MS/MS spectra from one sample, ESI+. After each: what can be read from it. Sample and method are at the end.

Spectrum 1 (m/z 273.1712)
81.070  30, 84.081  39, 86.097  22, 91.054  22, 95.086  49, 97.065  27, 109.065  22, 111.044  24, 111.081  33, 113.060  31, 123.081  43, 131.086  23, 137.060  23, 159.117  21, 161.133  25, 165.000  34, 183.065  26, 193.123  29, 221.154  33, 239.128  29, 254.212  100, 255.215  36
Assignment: By mass alone: 123.081 C8H11O+, 113.060 C6H9O2+, 111.081 C7H11O+, 111.044 C6H7O2+, 109.065 C7H9O+, 97.065 C6H9O+, 95.086 C7H11+, 86.097 C5H12N+, 84.081 C5H10N+, 81.070 C6H9+. Often a marker: 86.097 (leucine or isoleucine immonium), 84.081 (lysine or pipecolate immonium); isomers are possible. No confident formula. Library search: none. Elutes at 169 s.

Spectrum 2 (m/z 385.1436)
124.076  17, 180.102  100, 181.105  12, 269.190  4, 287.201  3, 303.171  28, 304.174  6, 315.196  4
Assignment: By mass alone: 124.076 C7H10NO+. Ranked ion formulas (unconfirmed): C17H25N2O6S+, score 0.13. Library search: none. Elutes at 169 s.

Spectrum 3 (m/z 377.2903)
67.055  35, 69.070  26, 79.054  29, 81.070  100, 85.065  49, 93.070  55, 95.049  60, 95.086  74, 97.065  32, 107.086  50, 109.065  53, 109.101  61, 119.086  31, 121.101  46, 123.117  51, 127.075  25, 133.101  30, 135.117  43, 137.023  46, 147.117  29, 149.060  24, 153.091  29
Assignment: Ranked ion formulas (unconfirmed): C20H41O6+, score 0.88. If right, neutral C20H40O6, [M+H]+. If C20H41O6+: assigned ions: 153.091 C9H13O2+, 149.060 C9H9O2+, 147.117 C11H15+, 135.117 C10H15+, 133.101 C10H13+, 127.075 C7H11O2+, 123.117 C9H15+, 121.101 C9H13+, 119.086 C9H11+, 109.101 C8H13+, 109.065 C7H9O+, 107.086 C8H11+, 97.065 C6H9O+, 95.086 C7H11+, 95.049 C6H7O+, 93.070 C7H9+, 85.065 C5H9O+, 81.070 C6H9+, 79.054 C6H7+, 69.070 C5H9+, 67.055 C5H7+. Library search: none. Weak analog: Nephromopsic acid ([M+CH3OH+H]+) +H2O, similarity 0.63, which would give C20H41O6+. Elutes at 169 s.

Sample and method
Sample origin: Mus musculus
Acquired on: Q Exactive
Method: C18 positive mode DDA Q Exactive
Material: feces
Title: Maternal Infant Mouse Antibiotics
